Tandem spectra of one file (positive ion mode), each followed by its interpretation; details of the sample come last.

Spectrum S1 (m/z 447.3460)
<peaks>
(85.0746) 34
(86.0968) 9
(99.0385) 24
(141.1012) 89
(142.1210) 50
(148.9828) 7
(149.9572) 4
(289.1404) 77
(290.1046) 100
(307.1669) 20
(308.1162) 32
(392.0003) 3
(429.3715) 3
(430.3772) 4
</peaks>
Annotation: Best ion formula, uncertain: C28H47O4+. A better scan would help confirm this. Some main peaks are unassigned, so the spectrum may be mixed. RT 1541 s.

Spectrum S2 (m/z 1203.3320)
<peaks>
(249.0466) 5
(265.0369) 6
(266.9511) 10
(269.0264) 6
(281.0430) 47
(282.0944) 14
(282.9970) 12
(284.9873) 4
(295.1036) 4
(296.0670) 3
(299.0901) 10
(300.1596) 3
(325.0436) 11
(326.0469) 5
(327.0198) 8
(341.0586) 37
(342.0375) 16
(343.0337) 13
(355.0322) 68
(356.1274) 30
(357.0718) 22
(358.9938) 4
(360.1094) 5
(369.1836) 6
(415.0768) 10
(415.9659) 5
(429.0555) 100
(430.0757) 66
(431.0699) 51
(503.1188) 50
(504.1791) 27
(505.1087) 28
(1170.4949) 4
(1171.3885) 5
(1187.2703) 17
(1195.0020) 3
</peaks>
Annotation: Likely siloxane background ion. A better scan would help confirm this. (p = 0.93). RT 1542 s.

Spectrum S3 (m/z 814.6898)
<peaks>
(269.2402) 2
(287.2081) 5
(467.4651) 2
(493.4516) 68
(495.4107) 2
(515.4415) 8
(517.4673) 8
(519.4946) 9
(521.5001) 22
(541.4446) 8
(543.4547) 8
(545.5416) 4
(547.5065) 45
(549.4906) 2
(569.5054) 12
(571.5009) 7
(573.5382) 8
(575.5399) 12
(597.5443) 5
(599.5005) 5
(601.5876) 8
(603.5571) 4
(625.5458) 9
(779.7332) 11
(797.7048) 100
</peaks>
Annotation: Best ion formula, uncertain: C51H92NO6+. RT 1549 s.

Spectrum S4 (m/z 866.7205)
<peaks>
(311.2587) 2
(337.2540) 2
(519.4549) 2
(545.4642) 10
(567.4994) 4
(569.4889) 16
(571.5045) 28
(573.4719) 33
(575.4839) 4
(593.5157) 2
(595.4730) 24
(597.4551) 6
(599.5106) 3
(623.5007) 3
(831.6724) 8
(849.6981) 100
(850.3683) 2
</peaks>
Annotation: Best ion formula, uncertain: C55H96NO6+. RT 1551 s.
Peaks: 567.4994 C35H67O5+ | 575.4839 C40H63O2+ | 595.4730 C39H63O4+ | 849.6981 C55H93O6+ (NH3 lost)

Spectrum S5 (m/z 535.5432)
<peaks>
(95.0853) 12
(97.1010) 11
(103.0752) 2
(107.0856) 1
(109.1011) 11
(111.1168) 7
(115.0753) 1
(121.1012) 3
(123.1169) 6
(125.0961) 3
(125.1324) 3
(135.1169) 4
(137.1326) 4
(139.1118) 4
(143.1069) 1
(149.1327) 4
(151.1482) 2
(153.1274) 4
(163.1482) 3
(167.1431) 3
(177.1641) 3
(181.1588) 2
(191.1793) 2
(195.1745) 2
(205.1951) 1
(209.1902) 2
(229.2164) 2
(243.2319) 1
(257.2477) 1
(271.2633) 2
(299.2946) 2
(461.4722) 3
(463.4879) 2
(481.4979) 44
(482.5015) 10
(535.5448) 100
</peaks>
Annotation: Best ion formula, uncertain: C36H71O2+. A better scan would help confirm this. (p = 0.82). RT 1551 s.
Peaks: 95.0853 C7H11+ | 97.1010 C7H13+ | 103.0752 C5H11O2+ | 109.1011 C8H13+ | 111.1168 C8H15+ | 121.1012 C9H13+ | 123.1169 C9H15+ | 125.0961 C8H13O+ | 125.1324 C9H17+ | 135.1169 C10H15+ | 137.1326 C10H17+ | 139.1118 C9H15O+ | 149.1327 C11H17+ | 151.1482 C11H19+ | 153.1274 C10H17O+ | 163.1482 C12H19+ | 167.1431 C11H19O+ | 177.1641 C13H21+ | 181.1588 C12H21O+ | 195.1745 C13H23O+ | 271.2633 C17H35O2+ | 461.4722 C32H61O+ (C4H10O lost) | 463.4879 C32H63O+ (C4H8O lost) | 481.4979 C32H65O2+ (C4H6 lost) | 535.5448 C36H71O2+ (precursor)
Ranked candidates for C36H70O2 [M+H]+: octadecyl octadec-10-enoate, CCCCCCCC=CCCCCCCCCC(=O)OCCCCCCCCCCCCCCCCCC (4%) | tetradecyl (Z)-docos-13-enoate, CCCCCCCCC=CCCCCCCCCCCCC(=O)OCCCCCCCCCCCCCC (3%) | [(Z)-docos-13-enyl] tetradecanoate, CCCCCCCCC=CCCCCCCCCCCCCOC(=O)CCCCCCCCCCCCC (3%) | something else (90%)

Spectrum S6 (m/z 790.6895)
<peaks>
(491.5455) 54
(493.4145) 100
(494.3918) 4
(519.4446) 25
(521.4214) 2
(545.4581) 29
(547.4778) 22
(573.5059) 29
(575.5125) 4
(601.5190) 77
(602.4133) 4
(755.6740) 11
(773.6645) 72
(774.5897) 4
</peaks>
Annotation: Ion formula C49H92NO6+; adduct and structure open. RT 1555 s.

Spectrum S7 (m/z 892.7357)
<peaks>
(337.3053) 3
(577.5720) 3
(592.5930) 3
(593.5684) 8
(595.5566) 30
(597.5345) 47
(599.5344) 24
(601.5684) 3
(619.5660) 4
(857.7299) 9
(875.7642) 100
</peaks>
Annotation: Best ion formula, uncertain: C57H98NO6+. A better scan would help confirm this. RT 1555 s.

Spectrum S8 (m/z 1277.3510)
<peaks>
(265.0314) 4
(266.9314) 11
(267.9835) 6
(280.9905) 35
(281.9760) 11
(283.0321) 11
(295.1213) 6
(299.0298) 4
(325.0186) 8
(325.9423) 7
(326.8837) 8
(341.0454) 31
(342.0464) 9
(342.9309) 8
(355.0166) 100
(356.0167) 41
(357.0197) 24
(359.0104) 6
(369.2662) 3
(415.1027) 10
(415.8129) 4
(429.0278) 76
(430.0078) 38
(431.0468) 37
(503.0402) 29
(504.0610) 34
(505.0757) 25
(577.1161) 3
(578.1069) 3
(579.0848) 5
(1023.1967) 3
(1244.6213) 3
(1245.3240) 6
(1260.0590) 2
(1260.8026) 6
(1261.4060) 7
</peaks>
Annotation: Likely siloxane background ion. A better scan would help confirm this. (p = 0.93). RT 1560 s.

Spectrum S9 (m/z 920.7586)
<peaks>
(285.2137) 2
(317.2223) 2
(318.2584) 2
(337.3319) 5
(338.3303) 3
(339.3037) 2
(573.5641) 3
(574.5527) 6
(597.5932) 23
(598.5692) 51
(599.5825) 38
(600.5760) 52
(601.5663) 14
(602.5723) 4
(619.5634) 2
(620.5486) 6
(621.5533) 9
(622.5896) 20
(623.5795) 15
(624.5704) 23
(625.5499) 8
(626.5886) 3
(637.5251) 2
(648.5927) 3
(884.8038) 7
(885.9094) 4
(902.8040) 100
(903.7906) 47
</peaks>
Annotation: Ion formula C59H100NO6+; adduct and structure open. What was isolated is the M+2 isotope of that ion. RT 1570 s.

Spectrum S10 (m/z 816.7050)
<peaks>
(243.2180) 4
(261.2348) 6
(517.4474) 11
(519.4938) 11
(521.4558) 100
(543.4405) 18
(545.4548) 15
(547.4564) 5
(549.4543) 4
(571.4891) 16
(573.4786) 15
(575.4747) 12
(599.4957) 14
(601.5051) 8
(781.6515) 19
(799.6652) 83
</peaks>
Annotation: Best ion formula, uncertain: C51H94NO6+. RT 1572 s.

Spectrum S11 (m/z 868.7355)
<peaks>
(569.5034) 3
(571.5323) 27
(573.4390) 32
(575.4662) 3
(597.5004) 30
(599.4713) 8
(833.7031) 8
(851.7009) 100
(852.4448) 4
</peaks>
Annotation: Ion formula C55H98NO6+; adduct and structure open. RT 1572 s.

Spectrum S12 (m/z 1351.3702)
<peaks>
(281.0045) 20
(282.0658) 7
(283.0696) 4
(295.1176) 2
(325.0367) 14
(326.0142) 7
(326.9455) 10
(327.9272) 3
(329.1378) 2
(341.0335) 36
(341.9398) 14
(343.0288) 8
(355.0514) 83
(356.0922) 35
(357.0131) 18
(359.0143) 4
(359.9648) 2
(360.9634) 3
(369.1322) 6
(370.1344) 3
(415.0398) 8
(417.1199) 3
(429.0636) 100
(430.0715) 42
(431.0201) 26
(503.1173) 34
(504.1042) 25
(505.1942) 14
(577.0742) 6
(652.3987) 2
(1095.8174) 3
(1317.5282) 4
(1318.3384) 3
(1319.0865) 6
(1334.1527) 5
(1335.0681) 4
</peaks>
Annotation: Likely siloxane background ion. A better scan would help confirm this. (p = 0.93). RT 1577 s.

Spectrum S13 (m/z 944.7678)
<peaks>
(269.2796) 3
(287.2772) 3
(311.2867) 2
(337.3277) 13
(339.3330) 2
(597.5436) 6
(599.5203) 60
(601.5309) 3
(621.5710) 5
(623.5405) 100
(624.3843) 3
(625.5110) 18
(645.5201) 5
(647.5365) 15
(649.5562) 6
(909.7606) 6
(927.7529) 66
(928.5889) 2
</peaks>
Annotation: Best ion formula, uncertain: C61H102NO6+. RT 1583 s.
Peaks: 597.5436 C37H73O5+ | 599.5203 C43H67O+ | 623.5405 C42H71O3+ | 649.5562 C44H73O3+

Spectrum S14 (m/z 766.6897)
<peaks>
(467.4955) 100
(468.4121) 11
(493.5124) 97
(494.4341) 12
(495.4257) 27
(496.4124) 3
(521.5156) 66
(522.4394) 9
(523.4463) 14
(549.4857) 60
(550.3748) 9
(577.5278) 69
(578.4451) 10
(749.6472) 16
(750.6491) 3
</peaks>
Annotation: Ion formula C47H92NO6+; adduct and structure open. RT 1585 s.

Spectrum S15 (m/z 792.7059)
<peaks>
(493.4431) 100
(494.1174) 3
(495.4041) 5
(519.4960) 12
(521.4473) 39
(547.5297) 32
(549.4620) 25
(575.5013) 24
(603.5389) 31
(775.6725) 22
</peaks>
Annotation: Ion formula C49H94NO6+; adduct and structure open. RT 1586 s.

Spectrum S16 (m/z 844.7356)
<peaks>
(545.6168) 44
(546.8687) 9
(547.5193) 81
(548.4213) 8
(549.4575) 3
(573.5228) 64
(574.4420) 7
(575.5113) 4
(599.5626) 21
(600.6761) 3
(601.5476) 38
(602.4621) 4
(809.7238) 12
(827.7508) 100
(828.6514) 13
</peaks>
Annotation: Ion formula C53H98NO6+; adduct and structure open. A better scan would help confirm this. RT 1592 s.

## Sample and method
Organism: Homo sapiens
Study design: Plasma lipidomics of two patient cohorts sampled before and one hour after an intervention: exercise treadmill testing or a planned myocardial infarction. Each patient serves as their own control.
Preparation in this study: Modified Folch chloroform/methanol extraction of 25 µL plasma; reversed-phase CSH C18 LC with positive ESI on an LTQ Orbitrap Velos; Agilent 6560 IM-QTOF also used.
Extract: modified Folch chloroform/methanol
Material: plasma
Method: LC-MS positive mode, Orbitrap Velos, CSH column
Title: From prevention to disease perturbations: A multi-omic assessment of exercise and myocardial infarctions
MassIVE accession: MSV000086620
